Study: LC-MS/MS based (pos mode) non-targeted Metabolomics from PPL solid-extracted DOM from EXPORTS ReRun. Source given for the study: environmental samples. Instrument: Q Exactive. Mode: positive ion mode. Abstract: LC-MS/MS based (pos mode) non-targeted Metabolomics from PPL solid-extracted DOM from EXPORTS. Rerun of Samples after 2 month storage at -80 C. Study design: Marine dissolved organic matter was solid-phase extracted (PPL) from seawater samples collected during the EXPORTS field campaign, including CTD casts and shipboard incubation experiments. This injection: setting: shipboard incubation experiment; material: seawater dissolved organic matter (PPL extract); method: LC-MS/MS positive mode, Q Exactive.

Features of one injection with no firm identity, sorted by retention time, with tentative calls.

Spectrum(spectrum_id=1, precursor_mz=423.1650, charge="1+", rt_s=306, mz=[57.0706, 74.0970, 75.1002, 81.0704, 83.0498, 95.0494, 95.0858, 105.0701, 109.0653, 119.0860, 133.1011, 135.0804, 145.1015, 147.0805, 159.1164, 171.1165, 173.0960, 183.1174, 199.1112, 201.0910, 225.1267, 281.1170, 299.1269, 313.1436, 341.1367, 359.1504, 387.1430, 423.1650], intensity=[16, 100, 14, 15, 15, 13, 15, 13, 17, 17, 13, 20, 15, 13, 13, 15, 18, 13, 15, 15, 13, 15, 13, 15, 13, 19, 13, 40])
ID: Best ion formula, uncertain: C21H27O9+.
Annotated peaks: 57.0706: C4H9+; 81.0704: C6H9+; 83.0498: C5H7O+; 95.0494: C6H7O+; 95.0858: C7H11+; 105.0701: C8H9+; 109.0653: C7H9O+; 119.0860: C9H11+; 133.1011: C10H13+; 135.0804: C9H11O+; 145.1015: C11H13+; 147.0805: C10H11O+; 159.1164: C12H15+; 171.1165: C13H15+; 173.0960: C12H13O+; 183.1174: C14H15+; 201.0910: C13H13O2+; 313.1436: C19H21O4+ (C2H6O5 lost); 359.1504: C20H23O6+ (CH2O2 + H2O lost); 423.1650: C21H27O9+ (precursor)

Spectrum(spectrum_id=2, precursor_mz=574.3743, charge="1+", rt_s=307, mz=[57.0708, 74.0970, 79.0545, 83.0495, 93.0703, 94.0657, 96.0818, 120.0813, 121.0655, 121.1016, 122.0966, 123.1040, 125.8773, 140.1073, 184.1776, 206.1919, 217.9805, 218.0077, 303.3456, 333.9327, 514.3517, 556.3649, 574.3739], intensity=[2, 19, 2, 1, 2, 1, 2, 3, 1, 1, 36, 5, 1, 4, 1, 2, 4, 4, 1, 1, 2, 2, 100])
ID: Best ion formula, uncertain: C33H52NO7+. Another ion of the same compound would help confirm this.
Annotated peaks: 57.0708: C4H9+; 74.0970: C4H12N+; 79.0545: C6H7+; 93.0703: C7H9+; 94.0657: C6H8N+; 96.0818: C6H10N+; 120.0813: C8H10N+; 122.0966: C8H12N+; 140.1073: C8H14NO+; 556.3649: C33H50NO6+ (H2O lost); 574.3739: C33H52NO7+ (precursor)

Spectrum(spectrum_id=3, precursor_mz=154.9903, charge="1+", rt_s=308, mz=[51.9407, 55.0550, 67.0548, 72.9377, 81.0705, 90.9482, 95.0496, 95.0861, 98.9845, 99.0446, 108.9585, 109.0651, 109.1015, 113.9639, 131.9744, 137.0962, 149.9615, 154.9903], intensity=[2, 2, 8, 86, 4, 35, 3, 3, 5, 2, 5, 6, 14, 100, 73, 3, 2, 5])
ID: Likely inorganic or metal-containing ion.

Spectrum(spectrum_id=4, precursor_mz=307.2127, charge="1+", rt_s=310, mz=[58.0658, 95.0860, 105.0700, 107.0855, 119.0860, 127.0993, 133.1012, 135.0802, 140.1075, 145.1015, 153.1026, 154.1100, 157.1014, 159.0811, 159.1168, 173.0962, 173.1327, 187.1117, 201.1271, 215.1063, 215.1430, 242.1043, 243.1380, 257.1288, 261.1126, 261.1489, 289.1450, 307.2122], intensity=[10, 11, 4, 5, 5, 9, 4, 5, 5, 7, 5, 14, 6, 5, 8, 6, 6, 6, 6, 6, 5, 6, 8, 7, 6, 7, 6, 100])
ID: The ion at 154.1100 would be the monomer if this is a proton-bound dimer. Small ions: 157.1014 C12H13+, 153.1026 C8H13N2O+, 140.1075 C8H14NO+, 133.1012 C10H13+, 107.0855 C8H11+, 105.0700 C8H9+, 95.0860 C7H11+. No confident formula. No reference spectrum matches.

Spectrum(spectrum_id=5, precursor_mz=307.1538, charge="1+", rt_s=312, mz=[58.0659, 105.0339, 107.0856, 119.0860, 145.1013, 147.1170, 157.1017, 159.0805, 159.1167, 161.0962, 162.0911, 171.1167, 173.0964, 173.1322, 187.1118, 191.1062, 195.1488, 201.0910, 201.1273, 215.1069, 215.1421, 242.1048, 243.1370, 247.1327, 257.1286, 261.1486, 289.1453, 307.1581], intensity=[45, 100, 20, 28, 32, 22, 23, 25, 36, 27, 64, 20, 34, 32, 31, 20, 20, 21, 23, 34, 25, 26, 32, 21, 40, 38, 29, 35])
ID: Ion C17H23O5+, likely [M+H]+ of C17H22O5; structure open.
Annotated peaks: 105.0339: C7H5O+; 107.0856: C8H11+; 119.0860: C9H11+ (C8H12O5 lost); 145.1013: C11H13+ (C6H10O5 lost); 147.1170: C11H15+ (C6H8O5 lost); 157.1017: C12H13+ (C5H10O5 lost); 159.0805: C11H11O+ (C6H12O4 lost); 159.1167: C12H15+ (C5H8O5 lost); 161.0962: C11H13O+ (C6H10O4 lost); 171.1167: C13H15+ (C4H8O5 lost); 173.0964: C12H13O+ (C5H10O4 lost); 173.1322: C13H17+ (C4H6O5 lost); 187.1118: C13H15O+ (C4H8O4 lost); 191.1062: C12H15O2+ (C5H8O3 lost); 201.0910: C13H13O2+ (C4H10O3 lost); 201.1273: C14H17O+ (C3H6O4 lost); 215.1069: C14H15O2+ (C3H8O3 lost); 247.1327: C15H19O3+ (C2H4O2 lost); 261.1486: C16H21O3+ (CH2O2 lost); 307.1581: C17H23O5+ (precursor)

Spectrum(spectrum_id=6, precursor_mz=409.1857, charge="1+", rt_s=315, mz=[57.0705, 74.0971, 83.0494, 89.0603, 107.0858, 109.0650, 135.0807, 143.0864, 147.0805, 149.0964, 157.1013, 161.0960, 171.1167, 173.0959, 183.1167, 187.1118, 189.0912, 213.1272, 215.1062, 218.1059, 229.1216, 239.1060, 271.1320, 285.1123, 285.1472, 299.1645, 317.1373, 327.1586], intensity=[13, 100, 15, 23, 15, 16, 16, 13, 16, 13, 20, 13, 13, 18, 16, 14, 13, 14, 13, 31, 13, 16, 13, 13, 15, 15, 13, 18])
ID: Ion C21H29O8+, likely [M+H]+ of C21H28O8; structure open.
Annotated peaks: 57.0705: C4H9+; 83.0494: C5H7O+; 89.0603: C4H9O2+; 107.0858: C8H11+; 109.0650: C7H9O+; 135.0807: C9H11O+; 143.0864: C11H11+; 147.0805: C10H11O+; 149.0964: C10H13O+; 157.1013: C12H13+; 161.0960: C11H13O+; 171.1167: C13H15+; 173.0959: C12H13O+; 183.1167: C14H15+; 187.1118: C13H15O+; 189.0912: C12H13O2+; 213.1272: C15H17O+ (C6H12O7 lost); 299.1645: C19H23O3+ (C2H6O5 lost)
Candidates for C21H28O8 [M+H]+, with the chance of each: Triacetoxyscirpenol, CC(=O)OCC12CCC(C)=CC1OC1C(OC(C)=O)C(OC(C)=O)C2(C)C12CO2: 0.20; none of these: 0.80

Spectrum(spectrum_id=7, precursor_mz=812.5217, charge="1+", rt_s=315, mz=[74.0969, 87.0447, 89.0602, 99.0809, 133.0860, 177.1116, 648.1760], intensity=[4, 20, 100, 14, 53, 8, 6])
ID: Ion C36H78NO18+, likely [M+NH4]+ of C36H74O18; structure open.
Annotated peaks: 87.0447: C4H7O2+; 89.0602: C4H9O2+; 99.0809: C6H11O+; 133.0860: C6H13O3+
Candidates for C36H74O18 [M+NH4]+, with the chance of each: CCC(COCCOCCOCCOCCOCCO)(COCCOCCOCCOCCOCCO)COCCOCCOCCOCCOCCO: 0.30; CCC(COCCOCCOCCOCCO)(COCCOCCOCCOCCO)COCCOCCOCCOCCOCCOCCOCCO (in silico): 0.05; CCC(CO)(COCCOCCOCCOCCOCCOCCOCCO)COCCOCCOCCOCCOCCOCCOCCOCCO (in silico): 0.04; none of these: 0.61

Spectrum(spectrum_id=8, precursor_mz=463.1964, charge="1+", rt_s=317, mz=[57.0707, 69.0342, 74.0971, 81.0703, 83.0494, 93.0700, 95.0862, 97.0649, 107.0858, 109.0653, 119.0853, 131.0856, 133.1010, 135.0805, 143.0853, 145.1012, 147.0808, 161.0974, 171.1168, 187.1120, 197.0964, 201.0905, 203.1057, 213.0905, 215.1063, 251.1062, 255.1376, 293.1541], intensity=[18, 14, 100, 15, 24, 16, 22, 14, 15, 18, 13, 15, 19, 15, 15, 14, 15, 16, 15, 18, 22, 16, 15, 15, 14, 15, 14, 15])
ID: Best ion formula, uncertain: C24H31O9+.
Annotated peaks: 57.0707: C4H9+; 69.0342: C4H5O+; 81.0703: C6H9+; 83.0494: C5H7O+; 93.0700: C7H9+; 95.0862: C7H11+; 97.0649: C6H9O+; 107.0858: C8H11+; 109.0653: C7H9O+; 119.0853: C9H11+; 131.0856: C10H11+; 133.1010: C10H13+; 135.0805: C9H11O+; 143.0853: C11H11+; 145.1012: C11H13+; 147.0808: C10H11O+; 161.0974: C11H13O+; 171.1168: C13H15+; 187.1120: C13H15O+; 197.0964: C14H13O+; 215.1063: C14H15O2+; 293.1541: C20H21O2+ (C4H10O7 lost)

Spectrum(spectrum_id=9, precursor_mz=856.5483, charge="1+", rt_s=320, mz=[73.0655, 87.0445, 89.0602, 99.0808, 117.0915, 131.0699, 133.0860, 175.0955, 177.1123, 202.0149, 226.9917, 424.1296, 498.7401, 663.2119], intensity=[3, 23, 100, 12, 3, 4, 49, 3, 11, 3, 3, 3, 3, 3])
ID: Best ion formula, uncertain: C38H82NO19+.
Annotated peaks: 87.0445: C4H7O2+; 89.0602: C4H9O2+; 99.0808: C6H11O+; 131.0699: C6H11O3+; 133.0860: C6H13O3+; 177.1123: C8H17O4+
Candidates for C38H78O19 [M+NH4]+, with the chance of each: CCC(CO)(COCCOCCOCCOCCOCCOCCOCCOCCO)COCCOCCOCCOCCOCCOCCOCCOCCO (in silico): 0.08; OCCOCCOCCOCCOCCOCCOCCOCCOCCCCOCCOCCOCCOCCOCCOCCOCCOCCOCCO: 0.04; none of these: 0.88

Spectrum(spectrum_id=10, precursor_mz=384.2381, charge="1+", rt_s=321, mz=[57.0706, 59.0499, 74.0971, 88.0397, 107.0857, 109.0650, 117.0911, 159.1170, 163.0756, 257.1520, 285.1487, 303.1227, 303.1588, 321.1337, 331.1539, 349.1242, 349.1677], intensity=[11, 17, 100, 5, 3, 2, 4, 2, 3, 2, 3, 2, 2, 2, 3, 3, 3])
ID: Best ion formula, uncertain: C20H34NO6+.
Annotated peaks: 57.0706: C4H9+; 59.0499: C3H7O+; 74.0971: C4H12N+; 88.0397: C3H6NO2+

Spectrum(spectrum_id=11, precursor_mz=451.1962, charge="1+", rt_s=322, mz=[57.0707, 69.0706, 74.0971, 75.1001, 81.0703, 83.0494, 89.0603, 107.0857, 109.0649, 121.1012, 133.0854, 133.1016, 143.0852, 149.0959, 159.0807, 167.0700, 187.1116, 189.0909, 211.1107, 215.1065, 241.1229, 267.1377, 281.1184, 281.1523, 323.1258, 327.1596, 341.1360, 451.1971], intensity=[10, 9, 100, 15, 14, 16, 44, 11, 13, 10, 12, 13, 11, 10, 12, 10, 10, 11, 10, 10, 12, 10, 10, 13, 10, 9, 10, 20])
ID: Best ion formula, uncertain: C23H31O9+. A better scan would help confirm this.
Annotated peaks: 57.0707: C4H9+; 69.0706: C5H9+; 81.0703: C6H9+; 83.0494: C5H7O+; 89.0603: C4H9O2+; 107.0857: C8H11+; 109.0649: C7H9O+; 121.1012: C9H13+; 133.0854: C6H13O3+; 133.1016: C10H13+; 143.0852: C11H11+; 149.0959: C10H13O+; 159.0807: C11H11O+; 167.0700: C9H11O3+; 187.1116: C13H15O+; 189.0909: C12H13O2+; 215.1065: C14H15O2+; 241.1229: C16H17O2+; 327.1596: C20H23O4+ (C3H8O5 lost); 451.1971: C23H31O9+ (precursor)

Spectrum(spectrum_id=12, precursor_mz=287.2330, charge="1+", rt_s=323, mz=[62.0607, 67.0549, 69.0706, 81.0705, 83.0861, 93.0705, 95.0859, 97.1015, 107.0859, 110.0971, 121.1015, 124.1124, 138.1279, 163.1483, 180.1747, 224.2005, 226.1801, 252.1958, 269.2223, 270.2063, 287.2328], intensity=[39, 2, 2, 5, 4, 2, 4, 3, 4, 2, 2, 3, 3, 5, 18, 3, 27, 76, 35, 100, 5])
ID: Ion C15H31N2O3+, likely [M+H]+ of C15H30N2O3; structure open.
Annotated peaks: 62.0607: C2H8NO+; 81.0705: C6H9+; 83.0861: C6H11+; 95.0859: C7H11+ (C8H20N2O3 lost); 163.1483: C12H19+ (C3H12N2O3 lost); 180.1747: C12H22N+ (C3H9NO3 lost); 226.1801: C13H24NO2+ (C2H7NO lost); 252.1958: C15H26NO2+ (H2O + NH3 lost); 269.2223: C15H29N2O2+ (H2O lost); 270.2063: C15H28NO3+ (NH3 lost); 287.2328: C15H31N2O3+ (precursor)
Candidates for C15H30N2O3 [M+H]+, with the chance of each: NC(=O)CCCCCCCCCCCC(=O)NCCO (in silico): 0.13; none of these: 0.87

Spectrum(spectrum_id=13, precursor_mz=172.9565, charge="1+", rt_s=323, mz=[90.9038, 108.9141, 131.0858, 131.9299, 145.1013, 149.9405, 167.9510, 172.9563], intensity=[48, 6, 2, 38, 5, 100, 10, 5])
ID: Likely inorganic or metal-containing ion.

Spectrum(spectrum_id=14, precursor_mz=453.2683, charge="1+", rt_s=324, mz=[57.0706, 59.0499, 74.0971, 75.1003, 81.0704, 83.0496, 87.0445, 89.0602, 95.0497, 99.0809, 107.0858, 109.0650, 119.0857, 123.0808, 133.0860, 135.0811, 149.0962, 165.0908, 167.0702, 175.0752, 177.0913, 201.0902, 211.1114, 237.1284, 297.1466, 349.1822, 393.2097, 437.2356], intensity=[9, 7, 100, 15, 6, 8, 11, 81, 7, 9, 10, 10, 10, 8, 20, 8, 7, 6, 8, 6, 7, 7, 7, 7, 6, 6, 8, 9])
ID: Small ions: 149.0962 C10H13O+, 135.0811 C9H11O+, 133.0860 C6H13O3+, 123.0808 C8H11O+, 119.0857 C9H11+, 109.0650 C7H9O+, 107.0858 C8H11+, 99.0809 C6H11O+, 95.0497 C6H7O+, 89.0602 C4H9O2+, 87.0445 C4H7O2+, 83.0496 C5H7O+, 81.0704 C6H9+, 74.0971 C4H12N+. No confident formula. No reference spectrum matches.

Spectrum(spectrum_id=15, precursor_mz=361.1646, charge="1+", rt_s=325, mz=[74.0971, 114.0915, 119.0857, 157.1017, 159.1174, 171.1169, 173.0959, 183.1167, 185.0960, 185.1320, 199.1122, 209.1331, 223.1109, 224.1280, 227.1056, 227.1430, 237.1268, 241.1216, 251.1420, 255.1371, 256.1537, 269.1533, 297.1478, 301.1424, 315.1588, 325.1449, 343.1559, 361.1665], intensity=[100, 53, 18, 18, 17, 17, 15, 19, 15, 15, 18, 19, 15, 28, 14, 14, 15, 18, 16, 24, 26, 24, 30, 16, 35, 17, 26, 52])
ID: Ion C20H25O6+, likely [M+H]+ of C20H24O6; structure open.

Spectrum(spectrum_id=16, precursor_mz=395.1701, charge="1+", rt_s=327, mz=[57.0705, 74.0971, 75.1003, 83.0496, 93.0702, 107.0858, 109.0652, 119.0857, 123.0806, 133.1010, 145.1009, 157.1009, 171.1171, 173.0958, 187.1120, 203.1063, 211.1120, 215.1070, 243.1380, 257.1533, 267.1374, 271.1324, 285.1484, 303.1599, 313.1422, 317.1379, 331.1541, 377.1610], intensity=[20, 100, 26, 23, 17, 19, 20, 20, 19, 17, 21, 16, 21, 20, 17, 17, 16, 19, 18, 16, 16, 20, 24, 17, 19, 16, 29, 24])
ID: Ion C20H27O8+, likely [M+H]+ of C20H26O8; structure open.
Annotated peaks: 57.0705: C4H9+; 83.0496: C5H7O+; 93.0702: C7H9+; 107.0858: C8H11+; 109.0652: C7H9O+; 119.0857: C9H11+; 123.0806: C8H11O+; 133.1010: C10H13+; 145.1009: C11H13+; 157.1009: C12H13+; 171.1171: C13H15+; 173.0958: C12H13O+; 187.1120: C13H15O+; 203.1063: C13H15O2+ (C7H12O6 lost); 211.1120: C15H15O+ (C5H12O7 lost); 215.1070: C14H15O2+ (C6H12O6 lost); 243.1380: C16H19O2+ (C4H8O6 lost); 285.1484: C18H21O3+ (C2H6O5 lost); 303.1599: C18H23O4+ (C2H4O4 lost); 331.1541: C19H23O5+ (CH2O2 + H2O lost); 377.1610: C20H25O7+ (H2O lost)
Candidates for C20H26O8 [M+H]+, with the chance of each: Glaucarubolone, CC1=CC(=O)C(O)C2(C)C1CC1OC(=O)C(O)C3C(C)C(O)C4(O)OCC13C42: 0.10; CC1COC2C1C13OC4OC(=O)CC45C(C(C)(C)C)C(O)C(OC1=O)C35C2O: 0.04; CC1COC2C(O)C34C5CC(C(C)(C)C)C36CC(=O)OC6OC4(C(=O)O5)C12O: 0.03; none of these: 0.83

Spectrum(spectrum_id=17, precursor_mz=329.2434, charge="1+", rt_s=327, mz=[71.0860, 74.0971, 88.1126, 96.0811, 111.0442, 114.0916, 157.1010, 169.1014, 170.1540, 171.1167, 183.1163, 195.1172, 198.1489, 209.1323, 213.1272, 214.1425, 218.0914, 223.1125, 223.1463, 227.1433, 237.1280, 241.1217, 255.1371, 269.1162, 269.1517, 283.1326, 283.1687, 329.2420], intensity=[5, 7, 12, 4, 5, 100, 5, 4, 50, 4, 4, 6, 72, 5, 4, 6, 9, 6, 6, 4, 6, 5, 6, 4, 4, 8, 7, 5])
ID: Ion C17H33N2O4+, likely [M+H]+ of C17H32N2O4; structure open.
Annotated peaks: 71.0860: C5H11+; 74.0971: C4H12N+; 88.1126: C5H14N+; 96.0811: C6H10N+; 111.0442: C6H7O2+; 114.0916: C6H12NO+; 157.1010: C12H13+ (C5H20N2O4 lost); 169.1014: C13H13+ (C4H20N2O4 lost); 170.1540: C10H20NO+ (C7H13NO3 lost); 171.1167: C13H15+ (C4H18N2O4 lost); 198.1489: C11H20NO2+ (C6H13NO2 lost); 329.2420: C17H33N2O4+ (precursor)

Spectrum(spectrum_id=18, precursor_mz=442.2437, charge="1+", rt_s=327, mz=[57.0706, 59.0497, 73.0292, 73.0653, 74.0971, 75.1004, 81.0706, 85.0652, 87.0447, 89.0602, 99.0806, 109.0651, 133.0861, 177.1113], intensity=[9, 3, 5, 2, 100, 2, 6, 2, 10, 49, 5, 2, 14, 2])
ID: Best ion formula, uncertain: C22H36NO8+.
Annotated peaks: 57.0706: C4H9+; 73.0292: C3H5O2+; 81.0706: C6H9+; 87.0447: C4H7O2+; 89.0602: C4H9O2+; 99.0806: C6H11O+; 133.0861: C6H13O3+

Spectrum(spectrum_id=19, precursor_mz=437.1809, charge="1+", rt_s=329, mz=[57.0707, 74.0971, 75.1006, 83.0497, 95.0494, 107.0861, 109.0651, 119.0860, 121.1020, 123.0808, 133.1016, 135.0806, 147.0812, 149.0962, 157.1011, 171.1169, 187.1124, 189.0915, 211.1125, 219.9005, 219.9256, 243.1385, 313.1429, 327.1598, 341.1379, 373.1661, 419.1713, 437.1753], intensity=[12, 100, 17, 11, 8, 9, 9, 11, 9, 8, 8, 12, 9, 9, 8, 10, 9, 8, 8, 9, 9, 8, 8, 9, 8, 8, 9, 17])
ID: Best ion formula, uncertain: C22H29O9+. Much of the strong signal is not assigned to this ion.
